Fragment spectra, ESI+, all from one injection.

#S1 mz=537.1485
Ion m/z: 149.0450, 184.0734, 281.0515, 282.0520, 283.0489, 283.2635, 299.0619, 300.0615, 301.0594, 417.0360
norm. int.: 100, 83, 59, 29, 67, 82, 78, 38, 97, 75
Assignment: No confident formula. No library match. Elutes at 23.8 min.

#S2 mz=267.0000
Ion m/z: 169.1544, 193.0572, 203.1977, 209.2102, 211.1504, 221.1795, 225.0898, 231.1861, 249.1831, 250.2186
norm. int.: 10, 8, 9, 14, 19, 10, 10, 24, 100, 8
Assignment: Likely inorganic or metal-containing ion. This scan alone may not settle the call. Elutes at 23.9 min.

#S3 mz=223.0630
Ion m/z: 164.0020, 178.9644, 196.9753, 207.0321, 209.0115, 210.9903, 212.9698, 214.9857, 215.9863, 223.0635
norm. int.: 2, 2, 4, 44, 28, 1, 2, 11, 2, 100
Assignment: Likely siloxane background ion. Elutes at 23.9 min.

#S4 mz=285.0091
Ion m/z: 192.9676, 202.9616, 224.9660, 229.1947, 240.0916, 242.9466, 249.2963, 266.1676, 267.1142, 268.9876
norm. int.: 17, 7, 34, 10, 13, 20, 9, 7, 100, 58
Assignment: Likely inorganic or metal-containing ion. This scan alone may not settle the call. Elutes at 24.0 min.

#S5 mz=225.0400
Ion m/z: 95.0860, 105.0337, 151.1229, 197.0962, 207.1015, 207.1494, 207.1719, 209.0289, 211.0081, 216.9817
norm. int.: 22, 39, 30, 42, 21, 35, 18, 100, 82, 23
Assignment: No confident formula. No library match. Elutes at 24.1 min.

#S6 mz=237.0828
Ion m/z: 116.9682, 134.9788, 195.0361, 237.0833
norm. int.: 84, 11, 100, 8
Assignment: Probably not a sample metabolite as such: calcium adduct ion, CaC8H21O3S+. Elutes at 24.2 min.

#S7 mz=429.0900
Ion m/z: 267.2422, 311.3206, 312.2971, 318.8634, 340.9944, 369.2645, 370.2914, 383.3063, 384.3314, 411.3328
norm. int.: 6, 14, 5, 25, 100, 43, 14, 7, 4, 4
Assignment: Likely siloxane background ion. This scan alone may not settle the call. Elutes at 24.3 min.

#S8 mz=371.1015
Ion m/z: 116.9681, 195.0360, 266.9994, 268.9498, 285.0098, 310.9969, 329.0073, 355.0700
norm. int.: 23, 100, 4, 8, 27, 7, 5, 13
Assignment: Likely siloxane background ion. This scan alone may not settle the call. Elutes at 24.3 min.

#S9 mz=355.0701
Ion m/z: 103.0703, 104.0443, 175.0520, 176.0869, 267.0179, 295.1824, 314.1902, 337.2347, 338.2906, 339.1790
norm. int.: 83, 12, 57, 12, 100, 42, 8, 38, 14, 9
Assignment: Likely siloxane background ion. This scan alone may not settle the call. Elutes at 24.4 min.

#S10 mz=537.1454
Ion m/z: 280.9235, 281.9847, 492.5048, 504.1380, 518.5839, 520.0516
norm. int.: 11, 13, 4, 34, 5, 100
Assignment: Likely siloxane background ion. This scan alone may not settle the call. Elutes at 24.4 min.

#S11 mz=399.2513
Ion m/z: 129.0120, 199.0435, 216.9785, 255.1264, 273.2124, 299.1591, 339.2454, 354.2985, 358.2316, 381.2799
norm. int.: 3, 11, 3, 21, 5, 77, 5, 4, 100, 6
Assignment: Ion formula probably C18H40O7P+. This scan alone may not settle the call. Much of the strong signal is not assigned to this ion. Elutes at 24.4 min.

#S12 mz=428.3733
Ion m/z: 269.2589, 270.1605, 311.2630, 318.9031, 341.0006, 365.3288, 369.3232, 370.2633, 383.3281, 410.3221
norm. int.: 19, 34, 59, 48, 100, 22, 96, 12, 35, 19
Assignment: Ion formula probably C25H50NO4+. Much of the strong signal is not assigned to this ion. Elutes at 24.5 min.

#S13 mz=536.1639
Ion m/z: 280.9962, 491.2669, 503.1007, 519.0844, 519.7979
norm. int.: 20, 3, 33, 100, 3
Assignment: Likely siloxane background ion. This scan alone may not settle the call. Elutes at 24.6 min.

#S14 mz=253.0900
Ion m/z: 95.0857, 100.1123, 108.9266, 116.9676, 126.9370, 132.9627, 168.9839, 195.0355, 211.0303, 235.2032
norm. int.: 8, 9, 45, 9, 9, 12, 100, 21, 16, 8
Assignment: Small ions: 95.0857 C7H11+. No confident formula. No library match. Elutes at 24.6 min.

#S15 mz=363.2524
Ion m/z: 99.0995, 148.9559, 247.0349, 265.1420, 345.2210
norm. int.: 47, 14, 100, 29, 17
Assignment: Ion formula C22H35O4+; adduct and structure open. This scan alone may not settle the call. Much of the strong signal is not assigned to this ion. Elutes at 24.6 min.

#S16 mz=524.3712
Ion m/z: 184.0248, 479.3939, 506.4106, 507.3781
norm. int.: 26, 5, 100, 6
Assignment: Ion formula probably C26H55NO7P+. Much of the strong signal is not assigned to this ion. Elutes at 24.8 min.

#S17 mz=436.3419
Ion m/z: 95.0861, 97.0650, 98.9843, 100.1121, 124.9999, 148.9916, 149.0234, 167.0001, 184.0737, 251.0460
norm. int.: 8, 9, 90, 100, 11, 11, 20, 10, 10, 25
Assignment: Small ions: 100.1121 C6H14N+, 97.0650 C6H9O+, 95.0861 C7H11+. No confident formula. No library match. Elutes at 25.0 min.

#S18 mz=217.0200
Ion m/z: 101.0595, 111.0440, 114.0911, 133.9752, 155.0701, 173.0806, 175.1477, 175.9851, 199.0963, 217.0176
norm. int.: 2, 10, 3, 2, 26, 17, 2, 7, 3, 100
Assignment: No confident formula. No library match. Elutes at 25.0 min.

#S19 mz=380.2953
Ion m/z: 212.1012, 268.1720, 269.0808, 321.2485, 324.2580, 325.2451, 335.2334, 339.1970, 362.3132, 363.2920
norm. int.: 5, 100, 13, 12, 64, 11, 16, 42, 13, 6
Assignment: Ion formula C26H38NO+; adduct and structure open. This scan alone may not settle the call. Elutes at 25.2 min.

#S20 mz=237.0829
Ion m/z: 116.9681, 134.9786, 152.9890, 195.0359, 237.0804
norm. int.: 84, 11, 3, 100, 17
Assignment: Probably not a sample metabolite as such: calcium adduct ion, CaC8H21O3S+. Elutes at 25.2 min.

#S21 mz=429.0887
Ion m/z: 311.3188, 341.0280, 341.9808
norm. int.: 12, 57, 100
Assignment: Likely siloxane background ion. This scan alone may not settle the call. Elutes at 25.4 min.

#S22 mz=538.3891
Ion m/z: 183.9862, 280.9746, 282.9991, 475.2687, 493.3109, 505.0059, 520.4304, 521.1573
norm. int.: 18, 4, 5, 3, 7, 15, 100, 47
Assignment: Ion formula probably C27H57NO7P+. This scan alone may not settle the call. Much of the strong signal is not assigned to this ion. Elutes at 25.6 min.

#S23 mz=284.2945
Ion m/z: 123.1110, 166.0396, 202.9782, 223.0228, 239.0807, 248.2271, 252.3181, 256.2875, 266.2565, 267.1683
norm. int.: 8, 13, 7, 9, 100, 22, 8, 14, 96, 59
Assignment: Ion formula probably C18H38NO+. Elutes at 25.6 min.

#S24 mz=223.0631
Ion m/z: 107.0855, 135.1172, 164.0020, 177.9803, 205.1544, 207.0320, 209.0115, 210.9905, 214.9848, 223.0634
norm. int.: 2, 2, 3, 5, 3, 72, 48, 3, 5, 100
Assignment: Likely siloxane background ion. Elutes at 25.7 min.

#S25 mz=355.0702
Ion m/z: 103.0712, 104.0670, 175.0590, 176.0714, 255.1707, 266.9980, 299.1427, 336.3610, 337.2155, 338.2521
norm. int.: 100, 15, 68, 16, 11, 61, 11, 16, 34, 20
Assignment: Likely siloxane background ion. This scan alone may not settle the call. Elutes at 25.8 min.

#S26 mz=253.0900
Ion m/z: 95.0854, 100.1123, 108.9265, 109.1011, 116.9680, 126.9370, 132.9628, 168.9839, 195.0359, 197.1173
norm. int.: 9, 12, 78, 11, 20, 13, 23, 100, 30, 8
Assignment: Small ions: 109.1011 C8H13+, 95.0854 C7H11+. No confident formula. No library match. Elutes at 25.8 min.

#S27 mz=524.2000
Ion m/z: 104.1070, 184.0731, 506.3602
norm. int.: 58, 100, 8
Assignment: Small ions: 104.1070 C5H14NO+. Possible markers: 104.1070 (choline). Tentative formulas, best first: C25H31N3NaO8+ (64% of fragment height); C22H35KN3O9+ (64% of fragment height). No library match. Elutes at 25.8 min.

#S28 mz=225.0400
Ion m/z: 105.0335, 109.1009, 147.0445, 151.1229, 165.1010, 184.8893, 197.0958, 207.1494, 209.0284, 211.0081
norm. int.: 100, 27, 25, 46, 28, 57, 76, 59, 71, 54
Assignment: No confident formula. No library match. Elutes at 26.0 min.

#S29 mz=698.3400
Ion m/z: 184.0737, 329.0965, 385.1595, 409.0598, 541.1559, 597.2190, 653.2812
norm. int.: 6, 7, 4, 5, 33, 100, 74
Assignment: Neutral losses: C2H7N to 653.2812. Tentative formulas, best first: C34H52NO14+ (69% of fragment height). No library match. Elutes at 26.1 min.

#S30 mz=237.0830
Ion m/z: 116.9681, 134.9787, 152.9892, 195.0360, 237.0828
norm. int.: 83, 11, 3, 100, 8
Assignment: Probably not a sample metabolite as such: calcium adduct ion, CaC8H21O3S+. Elutes at 26.3 min.

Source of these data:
Organism: Mus musculus
MS platform: LTQ Orbitrap Velos
Method: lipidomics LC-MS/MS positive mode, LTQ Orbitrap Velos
Material: lung
Time: 7 days
Title: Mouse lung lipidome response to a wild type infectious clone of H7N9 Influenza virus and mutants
Tags: omics, lipidomics, H7N9
Accession: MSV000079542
